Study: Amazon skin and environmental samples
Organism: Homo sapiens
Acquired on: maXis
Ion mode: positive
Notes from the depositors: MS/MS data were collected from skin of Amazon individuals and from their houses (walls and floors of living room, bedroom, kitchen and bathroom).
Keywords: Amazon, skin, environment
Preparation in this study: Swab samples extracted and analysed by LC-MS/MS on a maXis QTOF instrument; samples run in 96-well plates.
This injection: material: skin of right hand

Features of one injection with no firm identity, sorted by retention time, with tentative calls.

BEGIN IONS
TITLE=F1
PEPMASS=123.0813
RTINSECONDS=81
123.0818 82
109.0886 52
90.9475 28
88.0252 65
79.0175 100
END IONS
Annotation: Composition C8H11O+; not identified further. This scan alone may not settle the call.

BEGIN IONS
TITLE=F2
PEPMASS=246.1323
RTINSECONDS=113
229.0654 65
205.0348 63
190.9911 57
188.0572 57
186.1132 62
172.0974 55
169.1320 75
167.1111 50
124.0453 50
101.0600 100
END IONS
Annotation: Tentative composition C11H20NO5+. This spectrum alone may not be enough to confirm it. Much of the strong signal is not assigned to this ion.

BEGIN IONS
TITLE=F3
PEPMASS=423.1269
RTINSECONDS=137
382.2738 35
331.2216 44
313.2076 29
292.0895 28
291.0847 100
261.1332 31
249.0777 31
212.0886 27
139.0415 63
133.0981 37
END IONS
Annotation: Tentative composition C18H24NaO10+. Much of the strong signal is not assigned to this ion.

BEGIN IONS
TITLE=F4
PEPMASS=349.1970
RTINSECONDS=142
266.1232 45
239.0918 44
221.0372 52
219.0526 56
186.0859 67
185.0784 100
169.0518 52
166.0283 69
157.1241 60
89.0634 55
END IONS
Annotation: No annotation.

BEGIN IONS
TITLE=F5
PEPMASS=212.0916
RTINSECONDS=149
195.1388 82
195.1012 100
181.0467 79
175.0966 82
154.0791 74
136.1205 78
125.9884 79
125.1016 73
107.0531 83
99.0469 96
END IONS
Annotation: Unassigned.

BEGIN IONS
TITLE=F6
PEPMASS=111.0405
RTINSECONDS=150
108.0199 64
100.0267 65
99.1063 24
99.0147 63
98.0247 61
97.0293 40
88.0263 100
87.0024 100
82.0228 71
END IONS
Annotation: Unassigned.

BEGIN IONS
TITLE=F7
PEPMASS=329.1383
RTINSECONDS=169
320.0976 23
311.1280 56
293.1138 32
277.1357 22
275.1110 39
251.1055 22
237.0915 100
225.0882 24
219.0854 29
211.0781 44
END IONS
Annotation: Likely formula C19H20O5 ([M+H]+, ion C19H21O5+). Much of the strong signal is not assigned to this ion.

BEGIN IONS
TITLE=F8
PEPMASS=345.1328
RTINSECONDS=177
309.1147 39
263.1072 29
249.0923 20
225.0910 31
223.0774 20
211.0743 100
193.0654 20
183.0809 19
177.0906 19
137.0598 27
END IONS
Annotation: Precursor loses C6H10O5 to 183.0809.

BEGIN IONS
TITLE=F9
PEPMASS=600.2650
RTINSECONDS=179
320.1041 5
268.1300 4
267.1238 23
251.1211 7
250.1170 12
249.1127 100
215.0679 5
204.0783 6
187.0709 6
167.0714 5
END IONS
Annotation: Tentatively Lyoniresinol 9'-glucoside, COc1cc(C2c3c(cc(OC)c(O)c3OC)CC(CO)C2COC2OC(CO)C(O)C(O)C2O)cc(OC)c1O or a related isomer (C28H38O13, [M+NH4]+). Likely class: Lignan glycosides. Confidence 0.53.
Chance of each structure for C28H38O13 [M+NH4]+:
  Lyoniresinol 9'-glucoside, COc1cc(C2c3c(cc(OC)c(O)c3OC)CC(CO)C2COC2OC(CO)C(O)C(O)C2O)cc(OC)c1O (53%)
  Lyoniresinol 9-glucoside, COc1cc(C2c3c(cc(OC)c(O)c3OC)CC(COC3OC(CO)C(O)C(O)C3O)C2CO)cc(OC)c1O (17%)
  something else (30%)
Peak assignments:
  249.1127 C14H17O4+
  267.1238 C14H19O5+

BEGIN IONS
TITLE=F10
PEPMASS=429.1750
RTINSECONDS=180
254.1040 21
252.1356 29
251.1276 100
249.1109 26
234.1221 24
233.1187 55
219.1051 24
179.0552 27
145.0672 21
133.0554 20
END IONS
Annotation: Tentative composition C20H29O10+. This scan alone may not settle the call. Much of the strong signal is not assigned to this ion.

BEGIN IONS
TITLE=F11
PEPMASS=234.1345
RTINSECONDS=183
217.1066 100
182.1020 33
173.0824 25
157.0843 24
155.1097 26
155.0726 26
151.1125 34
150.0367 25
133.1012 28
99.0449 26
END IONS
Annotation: Tentative composition C10H20NO5+.

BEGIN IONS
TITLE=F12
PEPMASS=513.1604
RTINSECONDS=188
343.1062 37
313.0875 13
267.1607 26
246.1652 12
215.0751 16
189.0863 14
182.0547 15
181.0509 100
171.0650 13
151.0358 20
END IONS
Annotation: Composition C23H29O13+; not identified further. This scan alone may not settle the call.

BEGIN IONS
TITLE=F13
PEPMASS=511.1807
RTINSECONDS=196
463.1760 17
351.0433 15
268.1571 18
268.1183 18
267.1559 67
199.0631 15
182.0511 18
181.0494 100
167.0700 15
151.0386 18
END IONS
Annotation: Precursor loses CH4S to 463.1760.

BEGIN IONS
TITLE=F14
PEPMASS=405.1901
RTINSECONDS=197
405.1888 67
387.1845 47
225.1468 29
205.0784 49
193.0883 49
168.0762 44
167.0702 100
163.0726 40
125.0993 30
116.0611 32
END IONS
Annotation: Tentative composition C22H29O7+. Much of the strong signal is not assigned to this ion.

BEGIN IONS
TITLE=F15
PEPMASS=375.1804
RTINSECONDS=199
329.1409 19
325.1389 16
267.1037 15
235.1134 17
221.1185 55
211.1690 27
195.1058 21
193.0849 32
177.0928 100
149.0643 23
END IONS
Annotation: Tentative composition C21H27O6+. This scan alone may not settle the call. Much of the strong signal is not assigned to this ion.

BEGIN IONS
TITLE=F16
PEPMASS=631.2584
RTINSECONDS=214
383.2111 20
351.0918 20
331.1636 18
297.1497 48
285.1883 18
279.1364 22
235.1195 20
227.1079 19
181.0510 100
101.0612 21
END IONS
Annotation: No annotation.

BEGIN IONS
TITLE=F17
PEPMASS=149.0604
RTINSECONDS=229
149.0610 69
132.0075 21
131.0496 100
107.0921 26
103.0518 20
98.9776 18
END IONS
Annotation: Likely formula C9H8O2 ([M+H]+, ion C9H9O2+). Confidence 0.87.
Chance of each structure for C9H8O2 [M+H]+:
  Cinnamic acid, O=C(O)C=Cc1ccccc1 (32%)
  something else (68%)
Peak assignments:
  131.0496 C9H7O+ (H2O lost)
  149.0610 C9H9O2+ precursor

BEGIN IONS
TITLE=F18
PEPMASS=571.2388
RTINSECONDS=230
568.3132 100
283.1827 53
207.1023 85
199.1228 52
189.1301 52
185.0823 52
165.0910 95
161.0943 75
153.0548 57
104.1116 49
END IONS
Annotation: Tentative composition C27H39O13+. This scan alone may not settle the call. Much of the strong signal is not assigned to this ion.

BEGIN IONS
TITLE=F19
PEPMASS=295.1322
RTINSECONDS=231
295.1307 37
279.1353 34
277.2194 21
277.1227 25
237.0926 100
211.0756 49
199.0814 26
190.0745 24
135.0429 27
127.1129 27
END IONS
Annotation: Tentative composition C19H19O3+. This scan alone may not settle the call. Much of the strong signal is not assigned to this ion.

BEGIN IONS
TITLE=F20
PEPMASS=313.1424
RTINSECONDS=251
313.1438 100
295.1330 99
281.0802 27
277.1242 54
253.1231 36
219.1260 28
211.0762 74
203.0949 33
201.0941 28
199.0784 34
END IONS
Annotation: Composition C19H21O4+; not identified further. This scan alone may not settle the call.

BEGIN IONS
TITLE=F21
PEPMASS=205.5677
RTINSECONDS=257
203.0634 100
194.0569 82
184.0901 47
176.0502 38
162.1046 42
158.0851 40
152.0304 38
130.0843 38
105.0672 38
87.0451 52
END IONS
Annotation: No confident match or formula.

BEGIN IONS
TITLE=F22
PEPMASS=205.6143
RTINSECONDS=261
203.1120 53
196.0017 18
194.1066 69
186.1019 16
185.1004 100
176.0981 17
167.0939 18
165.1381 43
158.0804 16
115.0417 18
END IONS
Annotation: No annotation.

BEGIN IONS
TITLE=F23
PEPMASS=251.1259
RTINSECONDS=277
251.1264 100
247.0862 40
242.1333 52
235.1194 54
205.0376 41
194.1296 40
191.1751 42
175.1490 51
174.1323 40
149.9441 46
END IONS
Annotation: Tentative composition C12H20NaO4+. Another ion of the same compound would help confirm this. Much of the strong signal is not assigned to this ion.

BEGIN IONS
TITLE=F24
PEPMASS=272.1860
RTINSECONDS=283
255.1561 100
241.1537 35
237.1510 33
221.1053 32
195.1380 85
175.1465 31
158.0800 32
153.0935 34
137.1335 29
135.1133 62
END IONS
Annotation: Tentative composition C14H26NO4+.

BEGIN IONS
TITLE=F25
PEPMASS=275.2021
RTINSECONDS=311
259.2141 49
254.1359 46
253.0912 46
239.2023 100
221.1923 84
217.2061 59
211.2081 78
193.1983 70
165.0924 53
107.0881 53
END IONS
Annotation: Tentative composition C18H27O2+. This scan alone may not settle the call. Much of the strong signal is not assigned to this ion.

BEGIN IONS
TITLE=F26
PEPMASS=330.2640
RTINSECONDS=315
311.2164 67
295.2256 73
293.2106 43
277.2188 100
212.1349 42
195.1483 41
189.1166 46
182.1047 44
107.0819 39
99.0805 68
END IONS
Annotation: Composition C18H36NO4+; not identified further. Much of the strong signal is not assigned to this ion.

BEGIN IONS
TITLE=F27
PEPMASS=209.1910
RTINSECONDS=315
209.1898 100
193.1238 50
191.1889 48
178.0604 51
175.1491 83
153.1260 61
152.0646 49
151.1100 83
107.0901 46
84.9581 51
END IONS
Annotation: Tentative composition C14H25O+. Much of the strong signal is not assigned to this ion.

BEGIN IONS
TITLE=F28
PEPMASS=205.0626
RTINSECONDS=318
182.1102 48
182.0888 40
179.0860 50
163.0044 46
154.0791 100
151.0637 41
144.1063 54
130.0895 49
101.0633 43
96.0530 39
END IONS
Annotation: Tentative composition C13H10NaO+. Another ion of the same compound would help confirm this. Much of the strong signal is not assigned to this ion.

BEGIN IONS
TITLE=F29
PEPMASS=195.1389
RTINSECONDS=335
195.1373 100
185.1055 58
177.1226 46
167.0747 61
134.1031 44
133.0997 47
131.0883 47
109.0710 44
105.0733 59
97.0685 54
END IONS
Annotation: Tentative composition C12H19O2+. Much of the strong signal is not assigned to this ion.

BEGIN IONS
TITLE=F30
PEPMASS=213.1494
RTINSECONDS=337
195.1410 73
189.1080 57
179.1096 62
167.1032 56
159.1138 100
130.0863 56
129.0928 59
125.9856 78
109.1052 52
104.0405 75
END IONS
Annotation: Tentative composition C12H21O3+. Much of the strong signal is not assigned to this ion.

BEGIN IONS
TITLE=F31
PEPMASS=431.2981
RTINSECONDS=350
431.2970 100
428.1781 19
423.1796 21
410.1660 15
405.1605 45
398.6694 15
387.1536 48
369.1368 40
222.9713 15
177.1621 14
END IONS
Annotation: Unassigned.

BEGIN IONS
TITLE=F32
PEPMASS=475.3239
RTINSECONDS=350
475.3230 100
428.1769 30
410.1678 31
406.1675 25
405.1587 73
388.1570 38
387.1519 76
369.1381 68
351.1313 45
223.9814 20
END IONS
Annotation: Composition C23H48NaO8+; not identified further. Another ion of the same compound would help confirm this. Much of the strong signal is not assigned to this ion.

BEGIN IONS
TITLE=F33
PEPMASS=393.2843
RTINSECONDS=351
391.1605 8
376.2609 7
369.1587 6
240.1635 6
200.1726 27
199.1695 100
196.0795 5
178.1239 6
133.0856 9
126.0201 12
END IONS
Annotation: Ranked ion formulas (unconfirmed): C21H37N4O3+ 0.44; C20H41O7+ 0.30.

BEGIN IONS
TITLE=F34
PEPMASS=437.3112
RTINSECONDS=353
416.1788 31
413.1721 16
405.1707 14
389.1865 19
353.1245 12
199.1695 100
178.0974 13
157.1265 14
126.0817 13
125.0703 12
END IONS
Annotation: Tentative composition C22H45O8+. Much of the strong signal is not assigned to this ion.
